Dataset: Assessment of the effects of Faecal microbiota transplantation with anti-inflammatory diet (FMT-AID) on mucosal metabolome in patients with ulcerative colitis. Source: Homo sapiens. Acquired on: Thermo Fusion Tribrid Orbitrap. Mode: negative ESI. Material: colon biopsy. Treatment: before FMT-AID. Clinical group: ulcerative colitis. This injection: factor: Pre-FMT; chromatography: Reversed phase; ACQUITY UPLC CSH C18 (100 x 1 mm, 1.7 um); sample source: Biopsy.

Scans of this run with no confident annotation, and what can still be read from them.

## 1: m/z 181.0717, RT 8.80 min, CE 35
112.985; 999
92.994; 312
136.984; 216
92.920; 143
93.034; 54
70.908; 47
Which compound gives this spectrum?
Ion formula probably C6H13O6-. Much of the strong signal is not assigned to this ion.

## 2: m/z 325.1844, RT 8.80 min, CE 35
325.184; 999 C18H29O3S- precursor
183.012; 413 C8H7O3S- (loss of C10H22)
184.020; 47 C8H8O3S-•
96.960; 28
79.957; 26
146.961; 20
279.856; 19
89.104; 18
Identity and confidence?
Likely formula C18H30O3S ([M-H]-, ion C18H29O3S-). Likely class: Benzene and substituted derivatives. A better scan would help confirm this.
Candidates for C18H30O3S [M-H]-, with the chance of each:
- 4-dodecan-3-ylbenzenesulfonic acid, CCCCCCCCCC(CC)c1ccc(S(=O)(=O)O)cc1 (0.16)
- 4-dodecan-6-ylbenzenesulfonic acid, CCCCCCC(CCCCC)c1ccc(S(=O)(=O)O)cc1 (0.11)
- 4-dodecan-2-ylbenzenesulfonic acid, CCCCCCCCCCC(C)c1ccc(S(=O)(=O)O)cc1 (0.06)
- Dodecylbenzenesulfonic acid, CCCCCCCCCCCCc1ccc(S(=O)(=O)O)cc1 (0.05)
- something else (0.62)

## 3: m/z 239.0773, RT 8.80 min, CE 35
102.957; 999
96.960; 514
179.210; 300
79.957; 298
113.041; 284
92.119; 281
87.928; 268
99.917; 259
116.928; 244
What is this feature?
Ion formula probably C8H15O8-. A better scan would help confirm this. Much of the strong signal is not assigned to this ion.

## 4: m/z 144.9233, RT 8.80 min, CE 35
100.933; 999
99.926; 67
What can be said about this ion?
Likely inorganic or metal-containing ion.

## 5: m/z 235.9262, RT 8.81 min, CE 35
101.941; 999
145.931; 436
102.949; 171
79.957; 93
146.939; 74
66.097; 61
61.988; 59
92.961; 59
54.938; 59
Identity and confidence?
Likely inorganic or metal-containing ion.

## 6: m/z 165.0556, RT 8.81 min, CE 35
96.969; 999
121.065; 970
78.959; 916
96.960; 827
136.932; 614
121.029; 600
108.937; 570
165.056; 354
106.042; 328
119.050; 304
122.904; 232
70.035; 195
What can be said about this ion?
Composition C9H9O3-; not identified further. Much of the strong signal is not assigned to this ion.

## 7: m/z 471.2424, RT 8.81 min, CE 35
471.242; 999 C24H39O7S- precursor
96.960; 687 HO4S-
61.988; 151
100.934; 49
425.329; 45
468.721; 40
371.379; 32
362.101; 32
374.017; 31
67.894; 30
What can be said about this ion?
Ion formula probably C24H39O7S-. A better scan would help confirm this.

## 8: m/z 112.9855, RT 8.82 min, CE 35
68.995; 999 CF3- (loss of CO2)
112.985; 51 C2F3O2- precursor
84.991; 50 CF3O- (loss of CO)
What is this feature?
[M-H]- of C2HF3O2, probably Trifluoroacetic acid, O=C(O)C(F)(F)F. Likely class: Carboxylic acids and derivatives.
Candidates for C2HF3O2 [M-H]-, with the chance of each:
- Trifluoroacetic acid, O=C(O)C(F)(F)F (0.81)
- something else (0.19)

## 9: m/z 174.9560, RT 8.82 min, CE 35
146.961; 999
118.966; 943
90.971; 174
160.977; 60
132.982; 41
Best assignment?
Reads as calcium adduct ion (CaC3H3O6-).

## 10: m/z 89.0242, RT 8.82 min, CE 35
89.024; 999 C3H5O3- precursor
71.014; 28 C3H3O2- (loss of H2O)
59.014; 23 C2H3O2- (loss of CH2O)
56.959; 13
Annotation?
Ion formula probably C3H5O3-.
Candidates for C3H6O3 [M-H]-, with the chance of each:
- Glyceraldehyde, O=CC(O)CO (0.30)
- 2-(hydroxymethyl)oxiran-2-ol, OCC1(O)CO1 (0.04)
- 3-(hydroxymethyl)oxiran-2-ol, OCC1OC1O (0.03)
- something else (0.63)

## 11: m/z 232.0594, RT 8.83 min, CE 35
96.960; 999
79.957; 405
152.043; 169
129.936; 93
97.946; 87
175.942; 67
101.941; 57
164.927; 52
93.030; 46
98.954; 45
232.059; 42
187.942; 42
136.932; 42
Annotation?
Likely inorganic or metal-containing ion. The spectrum may be mixed.

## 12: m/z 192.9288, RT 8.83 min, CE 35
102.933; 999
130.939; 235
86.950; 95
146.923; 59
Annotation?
Likely inorganic or metal-containing ion. The spectrum may be mixed.

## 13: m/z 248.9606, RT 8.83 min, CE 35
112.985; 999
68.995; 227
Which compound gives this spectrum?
Likely inorganic or metal-containing ion.

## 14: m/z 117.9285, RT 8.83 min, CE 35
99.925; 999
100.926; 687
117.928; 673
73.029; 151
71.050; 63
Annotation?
Likely inorganic or metal-containing ion.

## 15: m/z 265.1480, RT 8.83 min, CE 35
96.960; 999 HO4S- (loss of C12H24)
265.148; 460 C12H25O4S- precursor
79.957; 133
61.988; 92
Best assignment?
[M-H]- of C12H26O4S; probably Dodecyl sulfate, CCCCCCCCCCCCOS(=O)(=O)O or a near isomer.
Candidates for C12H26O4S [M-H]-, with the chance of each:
- Dodecyl sulfate, CCCCCCCCCCCCOS(=O)(=O)O (0.72)
- something else (0.28)

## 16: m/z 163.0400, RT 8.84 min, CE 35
91.055; 999 C7H7- (loss of C2O3)
118.992; 367
119.050; 278 C8H7O- (loss of CO2)
93.034; 131 C6H5O- (loss of C3H2O2)
126.856; 130
95.927; 122
55.893; 115
148.104; 111
Best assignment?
Tentatively Phenylpyruvic acid, O=C(O)C(=O)Cc1ccccc1 (C9H8O3, [M-H]-). Likely class: Benzene and substituted derivatives. A better scan would help confirm this.
Candidates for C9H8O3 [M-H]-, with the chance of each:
- Phenylpyruvic acid, O=C(O)C(=O)Cc1ccccc1 (0.63)
- something else (0.37)

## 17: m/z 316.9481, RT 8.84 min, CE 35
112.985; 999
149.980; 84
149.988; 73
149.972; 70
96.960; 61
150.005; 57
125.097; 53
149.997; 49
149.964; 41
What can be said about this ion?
Likely inorganic or metal-containing ion.

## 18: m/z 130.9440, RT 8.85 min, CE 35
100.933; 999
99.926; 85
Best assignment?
Likely inorganic or metal-containing ion.

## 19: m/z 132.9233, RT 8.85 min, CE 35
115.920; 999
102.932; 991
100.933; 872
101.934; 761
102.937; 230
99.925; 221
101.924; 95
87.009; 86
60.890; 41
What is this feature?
Likely inorganic or metal-containing ion.

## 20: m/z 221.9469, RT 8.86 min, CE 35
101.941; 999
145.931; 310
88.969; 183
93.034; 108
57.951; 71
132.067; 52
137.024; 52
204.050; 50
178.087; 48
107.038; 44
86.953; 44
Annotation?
Likely inorganic or metal-containing ion.

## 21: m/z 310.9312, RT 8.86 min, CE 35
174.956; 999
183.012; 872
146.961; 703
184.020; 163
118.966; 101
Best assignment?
Likely inorganic or metal-containing ion. The spectrum may be mixed.

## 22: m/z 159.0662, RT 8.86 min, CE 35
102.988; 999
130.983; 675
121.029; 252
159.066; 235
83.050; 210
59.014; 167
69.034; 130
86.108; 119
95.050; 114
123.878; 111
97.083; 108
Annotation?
Ion formula probably C7H11O4-. Much of the strong signal is not assigned to this ion.

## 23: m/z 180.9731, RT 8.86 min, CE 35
112.985; 999 C2F3O2- (loss of CHNaO2)
136.983; 237 C2HF3NaO2- (loss of CO2)
92.993; 208
92.920; 102
93.034; 62
90.904; 58
134.047; 51
108.021; 46
Annotation?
[M-H+HCOONa]- of C2HF3O2, probably Trifluoroacetic acid, O=C(O)C(F)(F)F. Another ion of the same compound would help confirm this. The spectrum may be mixed.

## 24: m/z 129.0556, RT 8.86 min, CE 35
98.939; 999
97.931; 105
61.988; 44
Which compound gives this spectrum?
Ion formula probably C6H9O3-. A better scan would help confirm this. Much of the strong signal is not assigned to this ion. The spectrum may be mixed.

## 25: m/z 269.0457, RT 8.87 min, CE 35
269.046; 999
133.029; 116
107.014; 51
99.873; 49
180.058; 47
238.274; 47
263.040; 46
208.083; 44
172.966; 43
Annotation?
Likely formula C15H10O5 ([M-H]-, ion C15H9O5-).
